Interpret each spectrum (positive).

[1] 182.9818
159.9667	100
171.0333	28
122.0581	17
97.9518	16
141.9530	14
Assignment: Likely inorganic or metal-containing ion. A better scan would help confirm this. Confidence 0.76. Observed at 154 s.

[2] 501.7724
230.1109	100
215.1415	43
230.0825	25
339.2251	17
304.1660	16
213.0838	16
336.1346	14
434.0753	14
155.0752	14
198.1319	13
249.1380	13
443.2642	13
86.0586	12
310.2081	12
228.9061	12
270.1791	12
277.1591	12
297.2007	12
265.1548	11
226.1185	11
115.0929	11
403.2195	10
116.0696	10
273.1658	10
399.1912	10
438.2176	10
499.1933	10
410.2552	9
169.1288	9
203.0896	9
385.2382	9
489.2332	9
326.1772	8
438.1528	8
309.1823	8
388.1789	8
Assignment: By mass alone: 116.0696 C5H10NO2+, 86.0586 C4H8NO+. Observed at 187 s.

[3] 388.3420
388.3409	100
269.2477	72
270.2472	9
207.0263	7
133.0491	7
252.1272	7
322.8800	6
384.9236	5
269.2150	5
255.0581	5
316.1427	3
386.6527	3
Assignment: Tentative formulas, best first: C22H46NO4+ (35% of fragment height). Observed at 355 s.

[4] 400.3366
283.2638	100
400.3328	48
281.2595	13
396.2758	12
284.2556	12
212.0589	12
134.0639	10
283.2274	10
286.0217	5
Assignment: Tentative composition C23H46NO4+. A better scan would help confirm this. Confidence 0.87. Observed at 384 s.
Assigned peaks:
- 283.2274: C17H31O3+
- 283.2638: C18H35O2+
- 284.2556: C17H34NO2+

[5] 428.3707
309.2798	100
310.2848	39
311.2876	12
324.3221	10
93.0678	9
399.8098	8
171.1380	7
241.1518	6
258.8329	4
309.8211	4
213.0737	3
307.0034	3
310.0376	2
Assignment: Tentative formulas, best first: C25H50NO4+ (59% of fragment height). Under C25H50NO4+: fragments: 324.3221 C21H42NO+, 309.2798 C20H37O2+, 171.1380 C10H19O2+, 93.0678 C7H9+. Observed at 389 s.

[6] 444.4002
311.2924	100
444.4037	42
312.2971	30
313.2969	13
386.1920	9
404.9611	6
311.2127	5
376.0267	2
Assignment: Tentative composition C26H54NO4+. Confidence 0.68. Observed at 447 s.
Assigned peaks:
- 311.2924: C20H39O2+
- 444.4037: C26H54NO4+ (precursor)
Ranked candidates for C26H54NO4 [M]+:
- 0.11 CCCCCCCCCCCCCCCCCC(=O)OCC[N+](C)(C)CCOCCO (in silico)
- 0.89 something else

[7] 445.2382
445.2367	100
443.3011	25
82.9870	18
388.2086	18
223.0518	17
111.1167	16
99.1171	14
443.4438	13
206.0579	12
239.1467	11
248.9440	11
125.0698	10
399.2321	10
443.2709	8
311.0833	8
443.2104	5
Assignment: Mass differences fit CH2O2 to 399.2321. By mass alone: 111.1167 C8H15+, 99.1171 C7H15+. Observed at 578 s.

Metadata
Organism: Staphylococcus aureus
MS platform: maXis
Study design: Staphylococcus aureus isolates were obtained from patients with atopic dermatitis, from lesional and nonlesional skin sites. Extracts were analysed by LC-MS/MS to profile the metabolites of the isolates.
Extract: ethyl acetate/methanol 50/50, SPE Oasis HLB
Material: bacterial isolate extract
Clinical group: atopic dermatitis
Data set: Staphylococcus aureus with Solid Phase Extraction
